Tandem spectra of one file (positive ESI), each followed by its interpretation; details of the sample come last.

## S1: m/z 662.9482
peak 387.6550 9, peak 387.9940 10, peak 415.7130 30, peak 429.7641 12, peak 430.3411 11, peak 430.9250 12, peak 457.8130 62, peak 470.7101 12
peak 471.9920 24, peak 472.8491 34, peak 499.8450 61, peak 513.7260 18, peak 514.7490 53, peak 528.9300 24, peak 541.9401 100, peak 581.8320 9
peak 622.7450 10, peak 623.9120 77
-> Reads as inorganic or metal-containing ion. Retention 45.9 min.

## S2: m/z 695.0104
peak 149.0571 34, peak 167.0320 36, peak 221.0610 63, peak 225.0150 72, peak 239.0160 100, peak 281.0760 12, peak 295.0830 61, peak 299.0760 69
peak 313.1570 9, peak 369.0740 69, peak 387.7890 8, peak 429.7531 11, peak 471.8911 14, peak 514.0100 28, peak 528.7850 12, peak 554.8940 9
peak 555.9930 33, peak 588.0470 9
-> Reads as inorganic or metal-containing ion. This scan alone may not settle the call. Retention 45.9 min.

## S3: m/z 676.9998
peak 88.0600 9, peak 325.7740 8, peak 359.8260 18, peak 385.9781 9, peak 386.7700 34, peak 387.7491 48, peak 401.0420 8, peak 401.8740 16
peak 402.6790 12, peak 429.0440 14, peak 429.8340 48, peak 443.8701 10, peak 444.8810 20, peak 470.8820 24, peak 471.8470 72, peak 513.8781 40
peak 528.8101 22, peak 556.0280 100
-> Reads as inorganic or metal-containing ion. Retention 45.9 min.

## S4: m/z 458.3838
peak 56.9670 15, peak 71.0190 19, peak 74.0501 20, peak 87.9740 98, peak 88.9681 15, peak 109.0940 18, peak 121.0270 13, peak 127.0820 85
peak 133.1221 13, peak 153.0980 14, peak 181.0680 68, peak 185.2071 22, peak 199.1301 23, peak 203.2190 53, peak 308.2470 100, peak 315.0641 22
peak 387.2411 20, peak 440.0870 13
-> Formula: undetermined. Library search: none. Retention 45.9 min.

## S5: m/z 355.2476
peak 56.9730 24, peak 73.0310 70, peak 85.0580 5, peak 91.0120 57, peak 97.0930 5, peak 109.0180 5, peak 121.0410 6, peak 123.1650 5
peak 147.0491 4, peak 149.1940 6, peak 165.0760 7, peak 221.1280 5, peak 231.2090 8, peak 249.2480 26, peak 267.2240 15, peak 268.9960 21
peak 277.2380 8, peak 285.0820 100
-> Tentative composition C20H35O5+. Another ion of the same compound would help confirm this. Much of the strong signal is not assigned to this ion. Retention 45.8 min.

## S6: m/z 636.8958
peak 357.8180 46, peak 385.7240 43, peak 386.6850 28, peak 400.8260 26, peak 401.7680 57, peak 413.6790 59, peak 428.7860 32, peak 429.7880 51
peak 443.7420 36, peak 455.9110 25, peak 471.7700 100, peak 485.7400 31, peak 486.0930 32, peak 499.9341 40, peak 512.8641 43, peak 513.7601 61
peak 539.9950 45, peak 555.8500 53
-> Reads as inorganic or metal-containing ion. Retention 45.9 min.

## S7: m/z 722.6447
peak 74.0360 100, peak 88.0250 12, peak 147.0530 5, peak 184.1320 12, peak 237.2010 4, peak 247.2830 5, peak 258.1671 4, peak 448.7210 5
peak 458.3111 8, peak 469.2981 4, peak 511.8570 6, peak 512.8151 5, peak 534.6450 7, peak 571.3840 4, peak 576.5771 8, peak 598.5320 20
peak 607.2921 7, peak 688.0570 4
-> Tentative formulas, best first: C48H84NO3+ (31% of fragment height). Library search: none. Retention 45.9 min.

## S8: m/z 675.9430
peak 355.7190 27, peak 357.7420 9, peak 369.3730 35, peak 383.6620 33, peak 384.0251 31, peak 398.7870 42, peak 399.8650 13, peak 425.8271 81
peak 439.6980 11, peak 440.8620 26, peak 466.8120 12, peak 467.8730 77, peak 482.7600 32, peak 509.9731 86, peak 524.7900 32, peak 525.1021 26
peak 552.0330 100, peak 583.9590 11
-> Reads as inorganic or metal-containing ion. Retention 45.9 min.

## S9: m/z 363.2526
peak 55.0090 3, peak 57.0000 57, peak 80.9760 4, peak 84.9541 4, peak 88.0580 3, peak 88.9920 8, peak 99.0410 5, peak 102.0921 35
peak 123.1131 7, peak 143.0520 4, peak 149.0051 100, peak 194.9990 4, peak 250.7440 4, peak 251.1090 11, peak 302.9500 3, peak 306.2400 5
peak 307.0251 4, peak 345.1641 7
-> Ion formula C22H35O4+; adduct and structure open. This scan alone may not settle the call. Much of the strong signal is not assigned to this ion. Retention 45.9 min.

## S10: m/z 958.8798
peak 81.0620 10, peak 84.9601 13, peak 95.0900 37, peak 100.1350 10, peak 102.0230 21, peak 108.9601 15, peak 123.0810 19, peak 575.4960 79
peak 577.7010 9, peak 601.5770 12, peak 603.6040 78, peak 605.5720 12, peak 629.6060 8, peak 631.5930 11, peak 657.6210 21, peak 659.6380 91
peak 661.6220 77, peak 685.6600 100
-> Ion formula C61H116NO6+; adduct and structure open. Retention 45.8 min.

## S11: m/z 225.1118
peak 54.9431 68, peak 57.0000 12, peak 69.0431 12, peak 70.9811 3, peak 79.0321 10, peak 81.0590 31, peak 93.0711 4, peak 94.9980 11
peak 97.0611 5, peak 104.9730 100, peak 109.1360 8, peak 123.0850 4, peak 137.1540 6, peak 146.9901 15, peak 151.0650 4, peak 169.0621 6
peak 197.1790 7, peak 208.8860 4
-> Ion formula C12H17O4+; adduct and structure open. This scan alone may not settle the call. Retention 45.9 min.

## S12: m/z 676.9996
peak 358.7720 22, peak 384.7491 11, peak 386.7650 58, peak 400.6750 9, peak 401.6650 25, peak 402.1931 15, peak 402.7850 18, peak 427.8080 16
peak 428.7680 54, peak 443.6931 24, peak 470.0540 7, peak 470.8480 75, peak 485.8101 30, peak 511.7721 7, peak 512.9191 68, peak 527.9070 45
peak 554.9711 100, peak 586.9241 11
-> Reads as inorganic or metal-containing ion. Retention 45.9 min.

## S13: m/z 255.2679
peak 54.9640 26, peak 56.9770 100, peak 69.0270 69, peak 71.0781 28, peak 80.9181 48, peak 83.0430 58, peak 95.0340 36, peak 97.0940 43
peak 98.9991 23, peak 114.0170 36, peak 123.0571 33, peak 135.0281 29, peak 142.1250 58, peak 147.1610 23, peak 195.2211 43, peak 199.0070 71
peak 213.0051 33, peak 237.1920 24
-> Formula: undetermined. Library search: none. Retention 45.9 min.

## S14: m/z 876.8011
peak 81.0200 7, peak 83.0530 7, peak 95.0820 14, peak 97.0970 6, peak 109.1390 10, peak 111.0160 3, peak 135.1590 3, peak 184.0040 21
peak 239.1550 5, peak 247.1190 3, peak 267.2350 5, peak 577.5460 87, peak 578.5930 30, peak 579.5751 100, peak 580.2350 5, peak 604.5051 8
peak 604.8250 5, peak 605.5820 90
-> Tentative composition C55H106NO6+. Retention 45.9 min.

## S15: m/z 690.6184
peak 82.9941 4, peak 109.1291 3, peak 111.0640 7, peak 135.1021 5, peak 147.1180 7, peak 161.0170 10, peak 179.1591 3, peak 184.0411 12
peak 189.1770 5, peak 203.1060 4, peak 233.2651 6, peak 243.2980 6, peak 247.2610 4, peak 287.3080 7, peak 369.4090 100 [C25H53O+], peak 506.9391 5
peak 570.4670 4, peak 592.6550 5
-> Tentatively the lipid CE 20:4 (C47H76O2, [M+NH4]+). Retention 45.8 min.

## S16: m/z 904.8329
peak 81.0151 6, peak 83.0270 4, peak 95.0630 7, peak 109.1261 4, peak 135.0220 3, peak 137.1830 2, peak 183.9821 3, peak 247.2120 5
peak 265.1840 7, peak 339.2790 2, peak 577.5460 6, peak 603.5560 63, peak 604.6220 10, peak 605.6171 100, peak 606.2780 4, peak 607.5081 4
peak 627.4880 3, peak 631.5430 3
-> Tentative composition C57H110NO6+. Retention 45.9 min.

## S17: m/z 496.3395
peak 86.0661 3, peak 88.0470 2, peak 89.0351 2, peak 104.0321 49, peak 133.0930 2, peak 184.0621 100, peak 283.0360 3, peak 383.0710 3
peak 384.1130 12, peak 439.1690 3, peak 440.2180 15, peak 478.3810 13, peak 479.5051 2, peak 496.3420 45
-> Ion formula C24H51NO7P+; adduct and structure open. This scan alone may not settle the call. Retention 45.9 min.

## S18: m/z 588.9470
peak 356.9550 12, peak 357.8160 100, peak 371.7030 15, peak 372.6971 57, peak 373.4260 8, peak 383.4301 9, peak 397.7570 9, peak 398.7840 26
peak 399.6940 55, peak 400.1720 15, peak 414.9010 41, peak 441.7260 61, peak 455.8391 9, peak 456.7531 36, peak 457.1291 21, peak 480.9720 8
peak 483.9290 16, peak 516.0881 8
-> Reads as inorganic or metal-containing ion. Retention 45.9 min.

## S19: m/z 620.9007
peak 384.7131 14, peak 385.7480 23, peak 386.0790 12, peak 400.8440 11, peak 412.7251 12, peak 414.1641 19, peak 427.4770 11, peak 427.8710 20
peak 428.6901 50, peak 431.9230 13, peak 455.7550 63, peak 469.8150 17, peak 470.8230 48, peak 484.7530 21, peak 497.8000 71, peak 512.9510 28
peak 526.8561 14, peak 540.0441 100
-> Reads as inorganic or metal-containing ion. Retention 45.9 min.

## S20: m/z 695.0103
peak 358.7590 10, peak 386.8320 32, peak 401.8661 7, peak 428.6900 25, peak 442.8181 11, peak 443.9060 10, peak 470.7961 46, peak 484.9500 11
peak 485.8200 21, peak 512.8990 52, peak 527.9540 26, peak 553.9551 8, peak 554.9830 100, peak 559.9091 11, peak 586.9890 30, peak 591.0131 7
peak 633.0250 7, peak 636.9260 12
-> Reads as inorganic or metal-containing ion. Retention 45.9 min.

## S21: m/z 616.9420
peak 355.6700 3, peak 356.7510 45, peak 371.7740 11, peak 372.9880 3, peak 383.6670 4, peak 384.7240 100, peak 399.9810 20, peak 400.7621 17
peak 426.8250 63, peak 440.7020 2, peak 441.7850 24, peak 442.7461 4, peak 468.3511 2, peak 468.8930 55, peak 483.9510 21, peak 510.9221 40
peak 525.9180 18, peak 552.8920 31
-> Reads as inorganic or metal-containing ion. Retention 45.9 min.

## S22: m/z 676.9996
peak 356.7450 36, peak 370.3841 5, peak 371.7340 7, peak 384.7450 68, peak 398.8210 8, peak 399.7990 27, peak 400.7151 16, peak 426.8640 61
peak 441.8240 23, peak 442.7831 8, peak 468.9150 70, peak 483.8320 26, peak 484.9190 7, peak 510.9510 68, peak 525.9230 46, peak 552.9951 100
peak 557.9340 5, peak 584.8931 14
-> Reads as inorganic or metal-containing ion. Retention 45.9 min.

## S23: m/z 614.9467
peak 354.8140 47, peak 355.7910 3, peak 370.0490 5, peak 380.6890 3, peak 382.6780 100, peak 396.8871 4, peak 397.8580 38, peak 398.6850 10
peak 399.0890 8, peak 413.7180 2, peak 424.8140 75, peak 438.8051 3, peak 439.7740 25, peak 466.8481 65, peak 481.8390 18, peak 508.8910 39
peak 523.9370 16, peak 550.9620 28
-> Reads as inorganic or metal-containing ion. Retention 45.9 min.

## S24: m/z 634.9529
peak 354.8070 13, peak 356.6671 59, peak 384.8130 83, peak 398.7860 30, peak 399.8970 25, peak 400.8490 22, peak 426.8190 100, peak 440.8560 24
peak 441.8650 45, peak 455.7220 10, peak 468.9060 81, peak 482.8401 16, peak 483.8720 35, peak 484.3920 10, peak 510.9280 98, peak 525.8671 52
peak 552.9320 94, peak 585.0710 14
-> Reads as inorganic or metal-containing ion. Retention 45.9 min.

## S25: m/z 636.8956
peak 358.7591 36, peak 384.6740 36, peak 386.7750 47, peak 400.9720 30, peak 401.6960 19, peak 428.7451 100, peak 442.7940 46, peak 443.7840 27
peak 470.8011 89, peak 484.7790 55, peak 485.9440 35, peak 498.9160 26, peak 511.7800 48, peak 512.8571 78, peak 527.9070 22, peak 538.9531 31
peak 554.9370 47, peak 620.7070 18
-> Reads as inorganic or metal-containing ion. Retention 45.9 min.

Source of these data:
Sample origin: Homo sapiens
Instrument: Orbitrap Eclipse
Preparation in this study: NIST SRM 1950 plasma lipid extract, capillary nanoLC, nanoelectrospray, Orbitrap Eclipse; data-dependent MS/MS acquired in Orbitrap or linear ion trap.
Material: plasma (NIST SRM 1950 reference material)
Method: MS/MS in quadrupole linear ion trap
Study: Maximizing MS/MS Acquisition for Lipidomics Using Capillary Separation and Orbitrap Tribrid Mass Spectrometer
Tags: lipidomics, nanoLC, tribrid instrument
Repository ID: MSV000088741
